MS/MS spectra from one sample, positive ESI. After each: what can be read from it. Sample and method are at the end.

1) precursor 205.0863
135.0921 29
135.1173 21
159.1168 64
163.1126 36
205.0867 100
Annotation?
Tentative composition C12H13O3+. This scan alone may not settle the call. tR 26.2 min.

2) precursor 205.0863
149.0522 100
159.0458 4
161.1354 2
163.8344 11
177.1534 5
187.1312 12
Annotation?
Tentative composition C12H13O3+. This scan alone may not settle the call. Some main peaks are unassigned, so the spectrum may be mixed. tR 26.2 min.

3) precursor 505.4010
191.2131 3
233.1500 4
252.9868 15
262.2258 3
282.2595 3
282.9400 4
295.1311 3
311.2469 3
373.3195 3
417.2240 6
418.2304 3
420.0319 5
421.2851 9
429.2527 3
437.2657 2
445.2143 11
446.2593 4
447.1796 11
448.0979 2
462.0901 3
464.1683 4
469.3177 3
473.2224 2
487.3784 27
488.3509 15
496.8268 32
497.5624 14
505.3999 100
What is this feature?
Tentative composition C30H53N2O4+. This scan alone may not settle the call. tR 26.3 min.

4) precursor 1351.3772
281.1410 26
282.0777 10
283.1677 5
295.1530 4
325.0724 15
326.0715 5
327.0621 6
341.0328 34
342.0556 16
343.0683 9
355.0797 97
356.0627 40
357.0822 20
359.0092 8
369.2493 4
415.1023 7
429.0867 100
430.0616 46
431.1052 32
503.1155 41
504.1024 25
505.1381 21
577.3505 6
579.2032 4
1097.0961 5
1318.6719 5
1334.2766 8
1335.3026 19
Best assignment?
Reads as siloxane background ion. This scan alone may not settle the call. Estimated probability 0.93. tR 26.3 min.

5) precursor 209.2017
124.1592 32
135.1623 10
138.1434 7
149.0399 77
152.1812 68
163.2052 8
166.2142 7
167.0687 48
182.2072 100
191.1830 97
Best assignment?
Ion formula C13H25N2+; adduct and structure open. This scan alone may not settle the call. tR 26.5 min.

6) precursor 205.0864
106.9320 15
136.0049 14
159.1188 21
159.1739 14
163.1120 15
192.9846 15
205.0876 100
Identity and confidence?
Tentative composition C12H13O3+. This scan alone may not settle the call. tR 26.5 min.

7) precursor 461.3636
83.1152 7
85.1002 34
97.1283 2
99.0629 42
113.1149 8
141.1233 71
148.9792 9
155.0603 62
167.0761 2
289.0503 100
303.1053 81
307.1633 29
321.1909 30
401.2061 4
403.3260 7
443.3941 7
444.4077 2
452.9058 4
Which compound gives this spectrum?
Tentative composition C29H49O4+. This scan alone may not settle the call. Some main peaks are unassigned, so the spectrum may be mixed. tR 26.5 min.

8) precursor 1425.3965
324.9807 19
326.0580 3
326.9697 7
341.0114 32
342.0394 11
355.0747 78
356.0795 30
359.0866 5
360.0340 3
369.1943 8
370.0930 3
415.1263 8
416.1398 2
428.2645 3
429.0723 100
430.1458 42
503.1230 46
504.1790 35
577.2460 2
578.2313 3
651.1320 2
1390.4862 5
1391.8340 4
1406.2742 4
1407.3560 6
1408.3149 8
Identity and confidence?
Reads as siloxane background ion. This scan alone may not settle the call. Estimated probability 0.93. tR 26.6 min.

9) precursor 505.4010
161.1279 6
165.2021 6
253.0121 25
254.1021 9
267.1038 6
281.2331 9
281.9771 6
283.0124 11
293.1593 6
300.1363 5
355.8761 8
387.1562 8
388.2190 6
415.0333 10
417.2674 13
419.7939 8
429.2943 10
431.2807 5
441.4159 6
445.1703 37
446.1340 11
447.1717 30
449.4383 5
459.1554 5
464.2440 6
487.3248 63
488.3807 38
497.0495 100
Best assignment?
Tentative composition C30H53N2O4+. This scan alone may not settle the call. tR 26.7 min.

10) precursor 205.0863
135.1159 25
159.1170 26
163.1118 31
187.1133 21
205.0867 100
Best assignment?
Ion formula C12H13O3+; adduct and structure open. This scan alone may not settle the call. tR 26.7 min.

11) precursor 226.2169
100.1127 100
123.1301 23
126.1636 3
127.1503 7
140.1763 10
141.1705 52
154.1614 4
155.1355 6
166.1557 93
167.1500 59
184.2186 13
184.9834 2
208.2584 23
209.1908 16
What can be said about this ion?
Mass differences fit NH3 to 209.1908. Small ions: 100.1127 C6H14N+. No confident formula. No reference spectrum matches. tR 26.7 min.

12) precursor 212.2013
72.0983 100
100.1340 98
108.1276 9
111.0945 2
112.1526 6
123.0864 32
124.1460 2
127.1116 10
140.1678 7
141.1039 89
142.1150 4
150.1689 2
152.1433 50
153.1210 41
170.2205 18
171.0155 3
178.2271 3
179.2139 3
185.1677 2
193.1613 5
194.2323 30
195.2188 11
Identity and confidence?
Tentative composition C13H26NO+. Some main peaks are unassigned, so the spectrum may be mixed. tR 26.8 min.

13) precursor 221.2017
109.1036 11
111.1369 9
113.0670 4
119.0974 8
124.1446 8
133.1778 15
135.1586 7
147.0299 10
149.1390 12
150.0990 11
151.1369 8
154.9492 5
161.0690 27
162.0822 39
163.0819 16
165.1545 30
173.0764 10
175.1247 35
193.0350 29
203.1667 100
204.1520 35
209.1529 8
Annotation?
Tentative composition C14H25N2+. tR 26.8 min.

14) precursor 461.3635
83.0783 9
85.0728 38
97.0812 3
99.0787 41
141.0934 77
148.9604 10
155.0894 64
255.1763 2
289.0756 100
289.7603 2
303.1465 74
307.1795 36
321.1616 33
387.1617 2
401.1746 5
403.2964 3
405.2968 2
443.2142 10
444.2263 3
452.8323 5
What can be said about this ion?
Tentative composition C29H49O4+. This scan alone may not settle the call. Some main peaks are unassigned, so the spectrum may be mixed. tR 26.8 min.

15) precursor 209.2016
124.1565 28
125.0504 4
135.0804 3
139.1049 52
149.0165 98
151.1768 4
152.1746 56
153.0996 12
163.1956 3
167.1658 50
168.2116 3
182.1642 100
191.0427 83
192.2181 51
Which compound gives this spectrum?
Tentative composition C13H25N2+. This scan alone may not settle the call. tR 26.9 min.

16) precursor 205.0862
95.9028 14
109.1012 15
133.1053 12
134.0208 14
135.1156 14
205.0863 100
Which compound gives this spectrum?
Ion C12H13O3+, likely [M+H]+ of C12H12O3; structure open. tR 27.0 min.

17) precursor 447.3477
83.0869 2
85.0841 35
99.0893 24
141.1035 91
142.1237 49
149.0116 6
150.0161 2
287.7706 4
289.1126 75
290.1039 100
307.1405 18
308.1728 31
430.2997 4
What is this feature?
Ion formula C28H47O4+; adduct and structure open. This scan alone may not settle the call. Some main peaks are unassigned, so the spectrum may be mixed. tR 27.0 min.

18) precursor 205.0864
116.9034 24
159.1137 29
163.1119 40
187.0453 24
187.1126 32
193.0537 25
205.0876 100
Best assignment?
Tentative composition C12H13O3+. This scan alone may not settle the call. tR 27.2 min.

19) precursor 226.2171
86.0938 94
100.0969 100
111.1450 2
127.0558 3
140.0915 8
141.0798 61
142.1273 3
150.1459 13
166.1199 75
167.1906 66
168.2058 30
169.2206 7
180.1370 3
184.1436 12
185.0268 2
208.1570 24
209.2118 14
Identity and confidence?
Tentative composition C14H28NO+. This scan alone may not settle the call. Some main peaks are unassigned, so the spectrum may be mixed. tR 27.3 min.

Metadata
Sample origin: Homo sapiens
Acquired on: LTQ Velos ETD
Study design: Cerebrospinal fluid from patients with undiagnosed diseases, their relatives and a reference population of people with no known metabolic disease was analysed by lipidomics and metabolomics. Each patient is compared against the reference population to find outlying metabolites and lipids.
Method: LC-MS/MS lipidomics, positive mode
Material: cerebrospinal fluid
Clinical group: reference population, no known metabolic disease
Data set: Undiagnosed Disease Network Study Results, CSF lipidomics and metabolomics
